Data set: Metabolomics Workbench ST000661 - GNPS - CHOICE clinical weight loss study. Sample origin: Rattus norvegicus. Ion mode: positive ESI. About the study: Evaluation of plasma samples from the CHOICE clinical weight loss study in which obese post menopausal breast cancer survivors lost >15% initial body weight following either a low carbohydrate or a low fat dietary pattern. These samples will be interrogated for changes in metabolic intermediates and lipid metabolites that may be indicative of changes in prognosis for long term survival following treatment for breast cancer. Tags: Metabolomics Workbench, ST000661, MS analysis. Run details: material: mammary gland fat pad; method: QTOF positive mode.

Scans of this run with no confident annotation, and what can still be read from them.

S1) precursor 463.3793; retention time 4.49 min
463.377	100	C29H51O4+ (precursor)
445.369	87	C29H49O3+ loss of H2O
427.356	25	C29H47O2+ loss of 2 H2O
403.356	13	C27H47O2+ loss of C2H4O2
177.091	11	C11H13O2+
137.061	11
446.369	8
403.383	6
179.070	5	C10H11O3+
429.336	5	C28H45O3+ loss of CH6O
167.069	5
151.074	5
445.329	4
417.366	4
Interpretation: Ion C29H51O4+, likely [M+H]+ of C29H50O4; structure open. Confidence 0.83.
Possible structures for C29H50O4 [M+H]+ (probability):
  CC1=C(C)C(=O)C2(CCC(C)(O)CCCC(C)CCCC(C)CCCC(C)C)OC2(C)C1=O (12%)
  Alpha-Tocospiro A, CC(=O)C1(O)C(C)=C(C)C(=O)C12CCC(C)(CCCC(C)CCCC(C)CCCC(C)C)O2 (11%)
  CC1=C(CCC(C)(O)CCCC(C)CCCC(C)CCCC(C)C)C(=O)C2(C)OC2(C)C1=O (11%)
  CC(=O)C12OC(C)(CCCC(C)CCCC(C)CCCC(C)C)CCC1(O)C(=O)C(C)=C2C (5%)
  CC1=C2CCC(C)(CCCC(C)CCCC(C)CCCC(C)C)OC23OC3(C)C(C)(O)C1=O (3%)
  other (58%)

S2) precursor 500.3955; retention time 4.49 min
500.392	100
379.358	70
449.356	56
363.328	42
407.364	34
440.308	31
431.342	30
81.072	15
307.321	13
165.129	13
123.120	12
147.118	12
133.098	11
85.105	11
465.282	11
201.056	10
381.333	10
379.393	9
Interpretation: Low-mass fragments fit 147.118 C11H15+. No formula scored well. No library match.

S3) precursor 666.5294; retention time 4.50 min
666.533	100	C39H72NO7+ (precursor)
613.481	75	C39H65O5+ loss of 2 H2O + NH3
631.492	57	C39H67O6+ loss of H2O + NH3
337.274	22	C21H37O3+
351.257	20	C24H33NO+•
227.127	19	C12H19O4+
435.349	15	C27H47O4+
507.366	15	C30H51O6+ loss of C9H21NO
491.365	11
515.412	11
548.437	10
277.214	9
531.427	8	C30H59O7+ loss of C9H13N
531.402	6
521.425	5
263.232	5
648.507	4
463.346	4
Interpretation: Tentative composition C39H72NO7+. Confidence 0.62.

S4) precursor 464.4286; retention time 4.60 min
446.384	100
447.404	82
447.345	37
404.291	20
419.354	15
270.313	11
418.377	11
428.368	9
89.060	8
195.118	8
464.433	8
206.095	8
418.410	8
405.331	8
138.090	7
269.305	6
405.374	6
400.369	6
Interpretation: Mass differences fit NH3 to 447.404. Low-mass fragments fit 89.060 C4H9O2+. No formula scored well. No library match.

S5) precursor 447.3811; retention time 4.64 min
181.049	100
429.371	77	C29H49O2+ loss of H2O
139.040	69	C7H7O3+
419.351	63	C27H47O3+ loss of C2H4
401.340	48	C27H45O2+ loss of C2H6O
153.055	28	C8H9O3+
429.334	24
177.091	22	C11H13O2+
405.336	20	C26H45O3+ loss of C3H6
387.362	18	C27H47O+ loss of C2H4O2
387.326	17	C26H43O2+ loss of C3H8O
307.188	14
167.069	11	C9H11O3+
335.221	11
181.085	11	C10H13O3+
151.076	11	C9H11O2+
275.198	10
391.280	10
Interpretation: Tentative composition C29H51O3+. This scan alone may not settle the call. Confidence 0.51.
Possible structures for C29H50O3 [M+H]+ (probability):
  Tocopherylquinone, CC1=C(C)C(=O)C(CCC(C)(O)CCCC(C)CCCC(C)CCCC(C)C)=C(C)C1=O (16%)
  CC1=C(C)C(=O)C2(CCC(C)CCCC(C)CCCC(C)CCCC(C)C)OC2(C)C1=O (6%)
  CC1=C(C)C2(O)OC(C)(CCCC(C)CCCC(C)CCCC(C)C)CCC2=C(C)C1=O (5%)
  CC1=C(C)C2=C(CCC(C)(CCCC(C)CCCC(C)CCCC(C)C)O2)C(C)(O)C1=O (5%)
  CCCCCCCCCCCCCCCCC1(C)CCC2=C(C)C(=O)C(C)=C(C)C2(O)O1 (4%)
  other (64%)

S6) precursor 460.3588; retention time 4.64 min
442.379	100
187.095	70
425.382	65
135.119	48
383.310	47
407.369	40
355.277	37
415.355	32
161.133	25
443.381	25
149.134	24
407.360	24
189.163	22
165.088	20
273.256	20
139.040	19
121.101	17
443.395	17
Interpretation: Low-mass fragments fit 161.133 C12H17+, 139.040 C7H7O3+, 121.101 C9H13+. No formula scored well. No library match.

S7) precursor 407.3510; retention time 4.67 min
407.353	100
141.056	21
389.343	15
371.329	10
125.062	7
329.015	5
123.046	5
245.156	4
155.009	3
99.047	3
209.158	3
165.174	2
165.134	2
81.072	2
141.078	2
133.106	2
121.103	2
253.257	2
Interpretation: Mass differences fit H2O to 389.343. Low-mass fragments fit 141.056 C7H9O3+. No formula scored well. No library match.

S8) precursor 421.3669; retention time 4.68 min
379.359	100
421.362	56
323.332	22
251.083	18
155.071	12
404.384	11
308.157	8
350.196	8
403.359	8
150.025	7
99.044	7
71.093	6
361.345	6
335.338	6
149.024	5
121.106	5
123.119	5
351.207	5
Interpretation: Mass differences fit C2H2O to 379.359. Ranked ion formulas (unconfirmed): C27H49O3+ 0.93. Top candidate: [M+H]+ of C27H48O3. Under C27H49O3+: main product ions: 403.359 C27H47O2+, 379.359 C25H47O2+, 361.345 C25H45O+, 323.332 C22H43O+, 155.071 C8H11O3+, 99.044 C5H7O2+. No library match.

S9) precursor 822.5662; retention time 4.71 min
822.564	100	C46H81NO9P+ (precursor)
184.073	10	C5H15NO4P+
804.557	3	C46H79NO8P+ loss of H2O
787.564	2
804.599	2
819.947	2
628.327	1
763.488	1	C43H72O9P+ loss of C3H9N
681.516	1
779.479	1
804.530	1
639.506	1
201.045	1
477.351	1	C29H50O3P+
721.302	1
787.601	1
681.487	1	C39H70O7P+ loss of C7H11NO2
629.475	1
Interpretation: Ion C46H81NO9P+, likely [M+H]+ of C46H80NO9P; structure open. Confidence 0.71.

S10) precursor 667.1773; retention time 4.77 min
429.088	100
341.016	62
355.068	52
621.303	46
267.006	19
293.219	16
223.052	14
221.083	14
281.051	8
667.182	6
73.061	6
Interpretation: Reads as siloxane background ion. Confidence 0.95.

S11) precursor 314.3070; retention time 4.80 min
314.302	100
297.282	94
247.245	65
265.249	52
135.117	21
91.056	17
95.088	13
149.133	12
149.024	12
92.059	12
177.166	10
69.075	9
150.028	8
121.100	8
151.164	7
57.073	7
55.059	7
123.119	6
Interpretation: Mass differences fit NH3 to 297.282. No formula scored well. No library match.

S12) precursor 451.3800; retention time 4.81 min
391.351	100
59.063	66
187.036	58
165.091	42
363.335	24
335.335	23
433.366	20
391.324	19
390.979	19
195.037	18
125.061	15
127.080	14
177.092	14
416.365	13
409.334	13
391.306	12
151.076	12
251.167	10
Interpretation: Mass differences fit C3H6 to 409.334. Low-mass fragments fit 151.076 C9H11O2+, 125.061 C7H9O2+. No formula scored well. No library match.

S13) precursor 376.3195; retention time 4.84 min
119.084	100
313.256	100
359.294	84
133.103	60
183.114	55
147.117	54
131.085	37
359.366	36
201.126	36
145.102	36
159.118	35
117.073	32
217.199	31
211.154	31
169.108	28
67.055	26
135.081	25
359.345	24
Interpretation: Mass differences fit NH3 to 359.294. Low-mass fragments fit 169.108 C7H13N4O+, 159.118 C12H15+, 147.117 C11H15+, 145.102 C11H13+, 135.081 C9H11O+, 131.085 C10H11+, 67.055 C5H7+. No formula scored well. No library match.

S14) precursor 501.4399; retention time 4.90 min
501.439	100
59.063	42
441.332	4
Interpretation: The ion is C32H57N2O2+. Another ion of the same compound would help confirm this.

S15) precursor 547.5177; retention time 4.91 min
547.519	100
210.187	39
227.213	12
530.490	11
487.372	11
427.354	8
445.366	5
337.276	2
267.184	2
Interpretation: Ranked ion formulas (unconfirmed): C35H67N2O2+ 0.88. Under C35H67N2O2+: peaks explained: 227.213 C13H27N2O+, 210.187 C13H24NO+. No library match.
